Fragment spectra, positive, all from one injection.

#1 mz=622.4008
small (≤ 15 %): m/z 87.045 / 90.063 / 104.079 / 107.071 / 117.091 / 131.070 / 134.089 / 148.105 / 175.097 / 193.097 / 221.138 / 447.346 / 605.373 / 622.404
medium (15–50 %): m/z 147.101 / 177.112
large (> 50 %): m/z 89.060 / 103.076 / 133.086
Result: Tentatively COCCOCCOCCOCCOCCOCCOCCOCCOCCOCCOCCOCCOCCO (C27H56O14, [M+NH4]+). Likely class: Organooxygen compounds. Eluted at 176 s.
Candidates for C27H56O14 [M+NH4]+, with the chance of each: 0.65 COCCOCCOCCOCCOCCOCCOCCOCCOCCOCCOCCOCCOCCO; 0.35 not listed
Assigned peaks: 622.404: precursor; 605.373: C27H57O14+ (loss of NH3); 177.112: C8H17O4+; 147.101: C7H15O3+; 133.086: C6H13O3+; 131.070: C6H11O3+; 117.091: C6H13O2+; 103.076: C5H11O2+; 89.060: C4H9O2+; 87.045: C4H7O2+

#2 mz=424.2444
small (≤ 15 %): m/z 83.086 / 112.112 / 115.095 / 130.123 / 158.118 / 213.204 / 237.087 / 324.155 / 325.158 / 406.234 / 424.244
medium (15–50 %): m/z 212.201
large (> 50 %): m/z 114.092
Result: Best ion formula, uncertain: C21H34N3O6+. Eluted at 175 s.
Assigned peaks: 424.244: precursor; 324.155: C15H22N3O5+ (loss of C6H12O); 212.201: C13H26NO+; 114.092: C6H12NO+; 83.086: C6H11+

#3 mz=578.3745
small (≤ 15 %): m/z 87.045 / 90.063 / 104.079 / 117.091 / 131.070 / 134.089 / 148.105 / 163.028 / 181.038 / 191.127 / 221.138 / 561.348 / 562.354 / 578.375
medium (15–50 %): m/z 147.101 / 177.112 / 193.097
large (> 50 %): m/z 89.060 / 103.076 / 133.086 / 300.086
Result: Tentatively COCCOCCOCCOCCOCCOCCOCCOCCOCCOCCOCCOCCO (C25H52O13, [M+NH4]+). Likely class: Organooxygen compounds. Eluted at 172 s.
Candidates for C25H52O13 [M+NH4]+, with the chance of each: 0.69 COCCOCCOCCOCCOCCOCCOCCOCCOCCOCCOCCOCCO; 0.31 not listed
Assigned peaks: 578.375: precursor; 561.348: C25H53O13+ (loss of NH3); 177.112: C8H17O4+; 147.101: C7H15O3+; 133.086: C6H13O3+; 131.070: C6H11O3+; 117.091: C6H13O2+; 103.076: C5H11O2+; 89.060: C4H9O2+; 87.045: C4H7O2+

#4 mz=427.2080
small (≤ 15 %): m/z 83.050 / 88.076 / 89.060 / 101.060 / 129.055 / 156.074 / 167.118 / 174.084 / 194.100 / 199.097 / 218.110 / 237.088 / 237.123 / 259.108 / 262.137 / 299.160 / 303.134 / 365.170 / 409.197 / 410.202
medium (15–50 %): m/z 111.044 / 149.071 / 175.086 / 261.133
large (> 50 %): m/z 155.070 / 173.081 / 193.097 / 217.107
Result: Ion C20H31N2O8+, likely [M+H]+ of C20H30N2O8; structure open. Eluted at 172 s.
Assigned peaks: 409.197: C20H29N2O7+ (loss of H2O); 365.170: C18H25N2O6+ (loss of C2H6O2); 299.160: C14H23N2O5+ (loss of C6H8O3); 261.133: C12H21O6+ (loss of C8H10N2O2); 237.123: C12H17N2O3+ (loss of C8H14O5); 237.088: C11H13N2O4+ (loss of C9H18O4); 217.107: C10H17O5+; 199.097: C10H15O4+; 193.097: C10H13N2O2+; 175.086: C10H11N2O+; 173.081: C8H13O4+; 167.118: C9H15N2O+; 149.071: C8H9N2O+; 129.055: C6H9O3+; 111.044: C6H7O2+; 101.060: C5H9O2+; 89.060: C4H9O2+; 88.076: C4H10NO+; 83.050: C5H7O+

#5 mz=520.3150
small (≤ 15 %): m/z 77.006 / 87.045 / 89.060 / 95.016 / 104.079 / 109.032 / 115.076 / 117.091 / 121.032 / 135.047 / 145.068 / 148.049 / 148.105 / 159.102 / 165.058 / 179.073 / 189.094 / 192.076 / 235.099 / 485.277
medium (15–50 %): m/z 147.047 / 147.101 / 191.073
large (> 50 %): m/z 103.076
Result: Best ion formula, uncertain: C22H50NO10S+. Eluted at 175 s.
Assigned peaks: 191.073: C8H15O3S+; 179.073: C7H15O3S+; 147.101: C7H15O3+; 147.047: C6H11O2S+; 135.047: C5H11O2S+; 103.076: C5H11O2+; 95.016: C2H7O2S+; 77.006: C2H5OS+

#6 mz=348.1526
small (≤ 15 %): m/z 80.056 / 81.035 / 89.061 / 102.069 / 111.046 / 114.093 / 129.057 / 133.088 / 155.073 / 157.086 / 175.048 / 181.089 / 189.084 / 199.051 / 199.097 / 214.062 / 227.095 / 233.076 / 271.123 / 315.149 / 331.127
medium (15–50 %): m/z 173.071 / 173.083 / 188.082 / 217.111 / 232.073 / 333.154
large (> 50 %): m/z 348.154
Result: By mass alone: 114.093 C6H12NO+, 111.046 C6H7O2+, 89.061 C4H9O2+. Commonly read as 89.061 (polyethylene glycol unit), though other structures fit. No formula scored well. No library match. Eluted at 170 s.

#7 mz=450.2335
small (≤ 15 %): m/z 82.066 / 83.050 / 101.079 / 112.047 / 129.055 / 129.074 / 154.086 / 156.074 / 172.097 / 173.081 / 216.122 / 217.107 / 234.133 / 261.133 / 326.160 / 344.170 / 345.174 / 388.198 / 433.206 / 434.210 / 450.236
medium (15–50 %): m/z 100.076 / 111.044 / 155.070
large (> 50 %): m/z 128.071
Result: Best ion formula, uncertain: C20H36NO10+. Eluted at 179 s.
Assigned peaks: 450.236: precursor; 433.206: C20H33O10+ (loss of NH3); 344.170: C16H26NO7+ (loss of C4H10O3); 261.133: C12H21O6+ (loss of C8H15NO4); 234.133: C10H20NO5+; 217.107: C10H17O5+; 173.081: C8H13O4+; 172.097: C8H14NO3+; 154.086: C8H12NO2+; 111.044: C6H7O2+

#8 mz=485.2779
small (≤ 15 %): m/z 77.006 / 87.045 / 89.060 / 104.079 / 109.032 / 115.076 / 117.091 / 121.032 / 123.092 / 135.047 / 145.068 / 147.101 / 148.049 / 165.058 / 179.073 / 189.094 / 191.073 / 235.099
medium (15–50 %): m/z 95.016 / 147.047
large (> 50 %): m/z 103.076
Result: Formula candidates: C22H45O9S+ (90% of fragment height). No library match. Eluted at 176 s.

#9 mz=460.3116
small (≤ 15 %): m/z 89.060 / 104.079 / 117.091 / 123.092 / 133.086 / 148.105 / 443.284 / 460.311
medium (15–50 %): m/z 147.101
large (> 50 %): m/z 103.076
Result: Tentatively COCCOCCOCCOCCOCCOCCOCCOCCOCCOC (C20H42O10, [M+NH4]+). Likely class: Organooxygen compounds. Eluted at 174 s.
Candidates for C20H42O10 [M+NH4]+, with the chance of each: 0.65 COCCOCCOCCOCCOCCOCCOCCOCCOCCOC; 0.35 not listed
Assigned peaks: 460.311: precursor; 147.101: C7H15O3+; 133.086: C6H13O3+; 103.076: C5H11O2+; 89.060: C4H9O2+

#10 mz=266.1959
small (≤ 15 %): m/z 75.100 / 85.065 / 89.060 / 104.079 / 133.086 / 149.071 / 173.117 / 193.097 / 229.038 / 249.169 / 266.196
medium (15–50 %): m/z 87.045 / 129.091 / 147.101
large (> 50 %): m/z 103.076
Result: Best ion formula, uncertain: C12H28NO5+. Eluted at 173 s.
Candidates for C12H24O5 [M+NH4]+, with the chance of each: 0.28 3-[2-[2-[2-(2-methoxyethoxy)ethoxy]ethoxy]ethoxy]prop-1-ene, C=CCOCCOCCOCCOCCOC; 0.72 not listed
Assigned peaks: 266.196: precursor; 249.169: C12H25O5+ (loss of NH3); 147.101: C7H15O3+ (loss of C5H13NO2); 133.086: C6H13O3+ (loss of C6H15NO2); 129.091: C7H13O2+ (loss of C5H15NO3); 103.076: C5H11O2+ (loss of C7H17NO3); 89.060: C4H9O2+ (loss of C8H19NO3); 87.045: C4H7O2+ (loss of C8H21NO3); 85.065: C5H9O+ (loss of C7H19NO4)

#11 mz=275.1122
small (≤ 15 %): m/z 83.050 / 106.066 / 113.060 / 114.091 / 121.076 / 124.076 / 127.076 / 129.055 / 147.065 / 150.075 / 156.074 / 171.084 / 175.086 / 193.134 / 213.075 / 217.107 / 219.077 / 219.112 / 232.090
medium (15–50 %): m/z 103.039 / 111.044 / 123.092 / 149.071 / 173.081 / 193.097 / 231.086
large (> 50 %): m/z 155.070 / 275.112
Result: Best ion formula, uncertain: C12H19O7+. Eluted at 180 s.
Assigned peaks: 275.112: precursor; 231.086: C10H15O6+ (loss of C2H4O); 217.107: C10H17O5+ (loss of C2H2O2); 213.075: C10H13O5+ (loss of C2H6O2); 173.081: C8H13O4+ (loss of C4H6O3); 129.055: C6H9O3+ (loss of C6H10O4); 127.076: C7H11O2+ (loss of C5H8O5); 111.044: C6H7O2+ (loss of C6H12O5); 103.039: C4H7O3+ (loss of C8H12O4); 83.050: C5H7O+ (loss of C7H12O6)

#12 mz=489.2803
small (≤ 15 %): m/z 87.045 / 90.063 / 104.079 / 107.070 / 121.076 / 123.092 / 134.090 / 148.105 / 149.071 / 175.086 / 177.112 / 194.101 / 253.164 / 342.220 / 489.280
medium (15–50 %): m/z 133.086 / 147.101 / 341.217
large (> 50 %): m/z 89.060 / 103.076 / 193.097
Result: Ion C23H41N2O9+, likely [M+H]+ of C23H40N2O9; structure open. Eluted at 173 s.
Assigned peaks: 489.280: precursor; 341.217: C15H33O8+ (loss of C8H8N2O); 193.097: C10H13N2O2+; 177.112: C8H17O4+; 175.086: C10H11N2O+; 149.071: C8H9N2O+; 147.101: C7H15O3+; 133.086: C6H13O3+; 123.092: C7H11N2+; 103.076: C5H11O2+; 89.060: C4H9O2+

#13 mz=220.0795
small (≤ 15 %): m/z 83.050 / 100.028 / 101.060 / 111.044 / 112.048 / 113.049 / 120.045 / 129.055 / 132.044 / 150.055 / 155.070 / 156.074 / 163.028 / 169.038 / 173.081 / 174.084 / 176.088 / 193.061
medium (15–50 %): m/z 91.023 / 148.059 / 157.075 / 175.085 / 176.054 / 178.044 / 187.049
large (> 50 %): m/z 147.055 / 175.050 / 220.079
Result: Best ion formula, uncertain: C11H11N2O3+. The selected precursor is its M+1 isotope peak. Eluted at 172 s.

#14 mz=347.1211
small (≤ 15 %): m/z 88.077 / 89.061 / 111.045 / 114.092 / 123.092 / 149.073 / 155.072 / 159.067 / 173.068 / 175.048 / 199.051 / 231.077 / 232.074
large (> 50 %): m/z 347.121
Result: By mass alone: 123.092 C7H11N2+, 111.045 C6H7O2+, 89.061 C4H9O2+, 88.077 C4H10NO+. Formula candidates: C17H19N2O6+ (100% of fragment height). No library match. Eluted at 175 s.

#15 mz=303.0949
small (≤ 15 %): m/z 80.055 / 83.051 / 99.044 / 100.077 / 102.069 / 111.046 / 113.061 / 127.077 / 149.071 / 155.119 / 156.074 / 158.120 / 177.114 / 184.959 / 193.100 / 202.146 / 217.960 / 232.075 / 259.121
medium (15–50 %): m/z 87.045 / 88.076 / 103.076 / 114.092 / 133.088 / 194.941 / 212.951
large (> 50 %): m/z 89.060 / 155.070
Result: By mass alone: 127.077 C7H11O2+, 113.061 C6H9O2+, 111.046 C6H7O2+, 89.060 C4H9O2+, 88.076 C4H10NO+, 87.045 C4H7O2+, 83.051 C5H7O+. Commonly read as 89.060 (polyethylene glycol unit), though other structures fit. No formula scored well. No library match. Eluted at 175 s.

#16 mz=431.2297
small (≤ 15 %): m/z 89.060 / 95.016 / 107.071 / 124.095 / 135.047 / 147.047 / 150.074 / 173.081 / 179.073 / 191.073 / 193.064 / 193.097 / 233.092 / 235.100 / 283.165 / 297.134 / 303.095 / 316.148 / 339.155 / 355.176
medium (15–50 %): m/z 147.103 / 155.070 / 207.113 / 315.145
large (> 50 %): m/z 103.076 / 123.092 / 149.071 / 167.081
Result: By mass alone: 107.071 C4H11O3+, 89.060 C4H9O2+. Formula candidates: C22H31N4O5+ (86% of fragment height). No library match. Eluted at 173 s.

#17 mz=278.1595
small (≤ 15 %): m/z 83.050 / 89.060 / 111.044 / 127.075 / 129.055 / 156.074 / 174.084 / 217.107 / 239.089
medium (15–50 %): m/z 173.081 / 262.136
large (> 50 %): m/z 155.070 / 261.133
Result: Tentatively 1,4,7,10-tetraoxacyclohexadecane-11,16-dione, O=C1CCCCC(=O)OCCOCCOCCO1 (C12H20O6, [M+NH4]+). Eluted at 176 s.
Candidates for C12H20O6 [M+NH4]+, with the chance of each: 0.61 1,4,7,10-tetraoxacyclohexadecane-11,16-dione, O=C1CCCCC(=O)OCCOCCOCCO1; 0.39 not listed
Assigned peaks: 261.133: C12H21O6+ (loss of NH3); 217.107: C10H17O5+ (loss of C2H7NO); 173.081: C8H13O4+ (loss of C4H11NO2); 111.044: C6H7O2+ (loss of C6H17NO4); 89.060: C4H9O2+ (loss of C8H15NO4)

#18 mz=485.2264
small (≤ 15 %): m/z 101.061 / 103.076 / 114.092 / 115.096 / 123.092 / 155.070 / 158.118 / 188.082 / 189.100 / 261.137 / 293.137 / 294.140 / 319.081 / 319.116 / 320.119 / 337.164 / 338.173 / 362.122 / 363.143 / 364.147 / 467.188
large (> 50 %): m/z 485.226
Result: Ion C25H30N6NaO3+, likely [M+Na]+ of C25H30N6O3; structure open. Eluted at 172 s.
Assigned peaks: 485.226: precursor; 363.143: C18H20N4NaO3+ (loss of C7H10N2); 362.122: C17H17N5NaO3+ (loss of C8H13N); 338.173: C19H25NNaO3+ (loss of C6H5N5); 319.116: C16H16N4NaO2+ (loss of C9H14N2O); 188.082: C10H10N3O+; 158.118: C8H16NO2+; 123.092: C7H11N2+; 114.092: C6H12NO+; 103.076: C5H11O2+; 101.061: C5H9O2+

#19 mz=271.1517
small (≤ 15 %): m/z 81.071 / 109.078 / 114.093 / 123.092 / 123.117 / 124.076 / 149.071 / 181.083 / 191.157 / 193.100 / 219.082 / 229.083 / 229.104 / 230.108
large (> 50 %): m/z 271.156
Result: Losses from the precursor: C3H6 to 229.104. By mass alone: 81.071 C6H9+. No formula scored well. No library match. Eluted at 173 s.

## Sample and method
Organism: Homo sapiens
Mass spectrometer: Q Exactive
Preparation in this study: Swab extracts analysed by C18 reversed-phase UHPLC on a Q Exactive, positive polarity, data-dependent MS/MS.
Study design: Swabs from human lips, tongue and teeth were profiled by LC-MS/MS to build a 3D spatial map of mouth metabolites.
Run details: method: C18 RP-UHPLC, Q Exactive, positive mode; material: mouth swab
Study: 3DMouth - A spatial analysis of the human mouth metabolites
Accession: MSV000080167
